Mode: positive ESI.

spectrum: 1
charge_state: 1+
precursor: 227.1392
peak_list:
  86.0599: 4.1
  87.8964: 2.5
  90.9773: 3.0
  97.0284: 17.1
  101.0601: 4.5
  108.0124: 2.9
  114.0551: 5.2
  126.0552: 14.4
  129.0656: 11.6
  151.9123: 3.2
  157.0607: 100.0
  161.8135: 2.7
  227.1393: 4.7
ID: Tentatively pentobarbital, CCCC(C)C1(CC)C(=O)NC(=O)NC1=O (C11H18N2O3, [M+H]+). tR 2.2 min.
Candidates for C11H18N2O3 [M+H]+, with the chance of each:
pentobarbital, CCCC(C)C1(CC)C(=O)NC(=O)NC1=O (0.62)
Amobarbital, CCC1(CCC(C)C)C(=O)N=C(O)NC1=O (0.14)
5-ethyl-5-pentan-3-yl-1,3-diazinane-2,4,6-trione, CCC(CC)C1(CC)C(=O)NC(=O)NC1=O (0.08)
none of these (0.16)

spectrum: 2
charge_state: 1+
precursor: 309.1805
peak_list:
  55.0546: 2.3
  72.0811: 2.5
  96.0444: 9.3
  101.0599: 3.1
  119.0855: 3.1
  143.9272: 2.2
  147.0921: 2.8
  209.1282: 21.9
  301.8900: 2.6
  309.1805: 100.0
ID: Ion C16H25N2O4+, likely [M+H]+ of C16H24N2O4; structure open. tR 2.5 min.

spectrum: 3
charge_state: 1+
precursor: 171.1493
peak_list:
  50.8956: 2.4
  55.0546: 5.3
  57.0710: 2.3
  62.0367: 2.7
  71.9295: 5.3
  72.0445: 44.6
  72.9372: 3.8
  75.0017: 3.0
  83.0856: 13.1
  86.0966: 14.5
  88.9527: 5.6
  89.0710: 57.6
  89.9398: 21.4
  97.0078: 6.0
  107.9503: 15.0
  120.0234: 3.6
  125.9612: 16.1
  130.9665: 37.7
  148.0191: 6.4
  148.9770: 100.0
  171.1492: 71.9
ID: Best ion formula, uncertain: C9H19N2O+. tR 2.7 min.

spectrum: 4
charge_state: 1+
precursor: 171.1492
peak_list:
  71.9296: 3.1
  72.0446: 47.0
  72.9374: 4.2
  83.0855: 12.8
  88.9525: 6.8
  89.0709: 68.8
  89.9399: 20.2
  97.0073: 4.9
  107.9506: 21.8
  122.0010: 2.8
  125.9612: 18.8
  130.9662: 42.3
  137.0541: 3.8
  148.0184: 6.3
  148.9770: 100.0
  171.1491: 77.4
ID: Best ion formula, uncertain: C9H19N2O+. tR 3.0 min.

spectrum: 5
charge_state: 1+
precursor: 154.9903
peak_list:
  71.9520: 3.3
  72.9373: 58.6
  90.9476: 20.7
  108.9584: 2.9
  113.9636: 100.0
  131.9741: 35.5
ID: Reads as inorganic or metal-containing ion. tR 2.3 min.

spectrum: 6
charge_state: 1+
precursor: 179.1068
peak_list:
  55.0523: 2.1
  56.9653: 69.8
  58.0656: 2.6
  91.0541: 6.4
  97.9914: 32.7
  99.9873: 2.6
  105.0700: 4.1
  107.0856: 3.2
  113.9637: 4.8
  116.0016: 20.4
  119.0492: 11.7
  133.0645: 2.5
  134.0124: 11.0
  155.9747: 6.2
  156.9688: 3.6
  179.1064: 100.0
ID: Ion formula C11H15O2+; adduct and structure open. A better scan would help confirm this. tR 2.9 min.

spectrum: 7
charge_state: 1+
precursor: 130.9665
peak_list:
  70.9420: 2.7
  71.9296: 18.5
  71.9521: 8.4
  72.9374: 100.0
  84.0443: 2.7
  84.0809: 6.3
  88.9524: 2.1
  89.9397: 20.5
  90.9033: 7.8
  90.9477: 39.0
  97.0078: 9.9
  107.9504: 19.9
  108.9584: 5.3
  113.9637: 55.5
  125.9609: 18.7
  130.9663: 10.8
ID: Reads as inorganic or metal-containing ion. tR 2.1 min.

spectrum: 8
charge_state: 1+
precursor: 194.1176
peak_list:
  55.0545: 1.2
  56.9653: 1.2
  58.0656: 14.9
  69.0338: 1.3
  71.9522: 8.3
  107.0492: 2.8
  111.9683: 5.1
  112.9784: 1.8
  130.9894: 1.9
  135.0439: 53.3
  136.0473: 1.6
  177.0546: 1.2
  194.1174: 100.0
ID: Precursor loses C3H9N to 135.0439. Ion C11H16NO2+, likely [M]+ of C11H16NO2; structure open. tR 2.9 min.
Candidates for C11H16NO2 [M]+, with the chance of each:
(4-carboxyphenyl)methyl-trimethylazanium, C[N+](C)(C)Cc1ccc(C(=O)O)cc1 (0.48)
(3-carboxyphenyl)methyl-trimethylazanium, C[N+](C)(C)Cc1cccc(C(=O)O)c1 (0.03)
none of these (0.49)

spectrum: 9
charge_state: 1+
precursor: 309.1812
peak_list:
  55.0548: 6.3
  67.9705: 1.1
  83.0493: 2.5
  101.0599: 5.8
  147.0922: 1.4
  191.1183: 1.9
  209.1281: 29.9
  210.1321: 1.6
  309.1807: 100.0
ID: Best ion formula, uncertain: C16H25N2O4+. tR 2.3 min.

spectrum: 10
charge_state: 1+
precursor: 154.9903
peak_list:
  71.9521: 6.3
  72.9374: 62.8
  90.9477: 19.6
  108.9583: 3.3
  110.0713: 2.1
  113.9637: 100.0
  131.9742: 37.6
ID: Reads as inorganic or metal-containing ion. tR 3.1 min.

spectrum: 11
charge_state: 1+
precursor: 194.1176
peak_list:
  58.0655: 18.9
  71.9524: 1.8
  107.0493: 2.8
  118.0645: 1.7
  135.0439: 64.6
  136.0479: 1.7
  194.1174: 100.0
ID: Precursor loses C3H9N to 135.0439. Tentatively (4-carboxyphenyl)methyl-trimethylazanium, C[N+](C)(C)Cc1ccc(C(=O)O)cc1 (C11H16NO2, [M]+). tR 2.2 min.
Candidates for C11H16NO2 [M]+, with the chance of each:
(4-carboxyphenyl)methyl-trimethylazanium, C[N+](C)(C)Cc1ccc(C(=O)O)cc1 (0.58)
(3-carboxyphenyl)methyl-trimethylazanium, C[N+](C)(C)Cc1cccc(C(=O)O)c1 (0.06)
none of these (0.36)

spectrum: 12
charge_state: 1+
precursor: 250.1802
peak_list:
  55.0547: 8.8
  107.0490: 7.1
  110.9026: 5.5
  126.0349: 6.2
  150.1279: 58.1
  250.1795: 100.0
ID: Ion C15H24NO2+, likely [M+H]+ of C15H23NO2; structure open. tR 3.1 min.

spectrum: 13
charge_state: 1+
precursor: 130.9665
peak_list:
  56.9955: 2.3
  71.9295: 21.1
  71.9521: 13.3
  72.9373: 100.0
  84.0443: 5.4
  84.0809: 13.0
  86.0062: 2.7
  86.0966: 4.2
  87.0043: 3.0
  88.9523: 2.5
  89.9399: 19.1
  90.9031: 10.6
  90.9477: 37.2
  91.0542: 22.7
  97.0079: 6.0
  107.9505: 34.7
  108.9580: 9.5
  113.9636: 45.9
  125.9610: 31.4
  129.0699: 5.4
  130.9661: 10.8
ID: Reads as inorganic or metal-containing ion. tR 2.8 min.

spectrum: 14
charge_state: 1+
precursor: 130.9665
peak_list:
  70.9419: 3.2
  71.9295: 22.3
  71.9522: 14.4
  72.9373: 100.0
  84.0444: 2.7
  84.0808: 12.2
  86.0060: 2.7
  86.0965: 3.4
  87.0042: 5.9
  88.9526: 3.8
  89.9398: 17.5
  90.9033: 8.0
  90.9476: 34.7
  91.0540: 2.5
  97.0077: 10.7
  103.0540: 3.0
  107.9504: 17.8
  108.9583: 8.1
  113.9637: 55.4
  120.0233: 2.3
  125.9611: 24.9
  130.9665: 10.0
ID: Reads as inorganic or metal-containing ion. tR 2.5 min.

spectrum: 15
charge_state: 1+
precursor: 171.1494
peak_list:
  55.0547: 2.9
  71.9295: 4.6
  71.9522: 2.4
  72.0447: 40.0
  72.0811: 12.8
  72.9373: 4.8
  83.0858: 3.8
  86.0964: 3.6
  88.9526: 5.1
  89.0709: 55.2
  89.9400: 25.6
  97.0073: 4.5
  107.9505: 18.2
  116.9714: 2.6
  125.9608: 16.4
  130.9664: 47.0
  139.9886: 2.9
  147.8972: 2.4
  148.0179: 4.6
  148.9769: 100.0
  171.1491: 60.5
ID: Best ion formula, uncertain: C9H19N2O+. Some main peaks are unassigned, so the spectrum may be mixed. tR 2.3 min.

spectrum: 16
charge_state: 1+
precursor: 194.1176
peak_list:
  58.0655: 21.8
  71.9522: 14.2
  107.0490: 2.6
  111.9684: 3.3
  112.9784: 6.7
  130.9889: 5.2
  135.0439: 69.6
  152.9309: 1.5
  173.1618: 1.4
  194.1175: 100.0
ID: Precursor loses C3H9N to 135.0439. Ion C11H16NO2+, likely [M]+ of C11H16NO2; structure open. tR 3.1 min.
Candidates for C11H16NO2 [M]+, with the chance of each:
(4-carboxyphenyl)methyl-trimethylazanium, C[N+](C)(C)Cc1ccc(C(=O)O)cc1 (0.48)
(3-carboxyphenyl)methyl-trimethylazanium, C[N+](C)(C)Cc1cccc(C(=O)O)c1 (0.03)
none of these (0.49)

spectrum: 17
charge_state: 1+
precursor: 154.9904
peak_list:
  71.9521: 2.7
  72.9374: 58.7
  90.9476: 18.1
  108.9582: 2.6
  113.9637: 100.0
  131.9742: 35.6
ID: Reads as inorganic or metal-containing ion. tR 2.2 min.

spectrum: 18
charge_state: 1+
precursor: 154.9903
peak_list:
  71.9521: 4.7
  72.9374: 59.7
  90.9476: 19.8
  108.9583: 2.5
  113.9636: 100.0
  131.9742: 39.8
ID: Reads as inorganic or metal-containing ion. tR 2.9 min.

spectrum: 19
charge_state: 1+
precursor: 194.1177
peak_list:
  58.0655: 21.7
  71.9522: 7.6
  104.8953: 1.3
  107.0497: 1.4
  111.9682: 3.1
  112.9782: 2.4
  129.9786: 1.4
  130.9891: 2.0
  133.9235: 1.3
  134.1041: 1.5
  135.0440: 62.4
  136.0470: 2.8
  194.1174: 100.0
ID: Precursor loses C3H9N to 135.0440. Tentatively (4-carboxyphenyl)methyl-trimethylazanium, C[N+](C)(C)Cc1ccc(C(=O)O)cc1 (C11H16NO2, [M]+). tR 2.5 min.
Candidates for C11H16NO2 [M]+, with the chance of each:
(4-carboxyphenyl)methyl-trimethylazanium, C[N+](C)(C)Cc1ccc(C(=O)O)cc1 (0.57)
(3-carboxyphenyl)methyl-trimethylazanium, C[N+](C)(C)Cc1cccc(C(=O)O)c1 (0.06)
none of these (0.37)

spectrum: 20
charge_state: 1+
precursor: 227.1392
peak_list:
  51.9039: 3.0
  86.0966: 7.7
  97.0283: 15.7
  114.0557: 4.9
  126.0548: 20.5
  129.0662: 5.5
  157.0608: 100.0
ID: Tentatively pentobarbital, CCCC(C)C1(CC)C(=O)NC(=O)NC1=O (C11H18N2O3, [M+H]+). tR 2.6 min.
Candidates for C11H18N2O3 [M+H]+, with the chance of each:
pentobarbital, CCCC(C)C1(CC)C(=O)NC(=O)NC1=O (0.62)
Amobarbital, CCC1(CCC(C)C)C(=O)N=C(O)NC1=O (0.14)
5-ethyl-5-pentan-3-yl-1,3-diazinane-2,4,6-trione, CCC(CC)C1(CC)C(=O)NC(=O)NC1=O (0.08)
none of these (0.16)

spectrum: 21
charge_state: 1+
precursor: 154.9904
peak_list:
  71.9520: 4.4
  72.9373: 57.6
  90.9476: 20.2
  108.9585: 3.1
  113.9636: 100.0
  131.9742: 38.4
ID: Reads as inorganic or metal-containing ion. tR 2.5 min.

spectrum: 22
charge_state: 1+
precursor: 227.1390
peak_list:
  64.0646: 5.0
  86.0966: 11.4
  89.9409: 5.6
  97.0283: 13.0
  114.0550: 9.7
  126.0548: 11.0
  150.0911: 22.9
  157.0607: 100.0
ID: Likely pentobarbital, CCCC(C)C1(CC)C(=O)NC(=O)NC1=O (C11H18N2O3, [M+H]+). tR 2.9 min.
Candidates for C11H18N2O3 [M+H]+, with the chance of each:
pentobarbital, CCCC(C)C1(CC)C(=O)NC(=O)NC1=O (0.74)
5-ethyl-5-pentan-3-yl-1,3-diazinane-2,4,6-trione, CCC(CC)C1(CC)C(=O)NC(=O)NC1=O (0.05)
none of these (0.21)

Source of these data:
Organism or sample type: Rattus
Instrument: Q Exactive
Preparation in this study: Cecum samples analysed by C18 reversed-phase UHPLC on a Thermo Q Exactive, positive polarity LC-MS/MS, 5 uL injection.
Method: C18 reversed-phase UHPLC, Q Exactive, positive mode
Material: cecum
Dataset: SEED - Rat Cecum
Keywords: SEED, CMI, rat, cecum
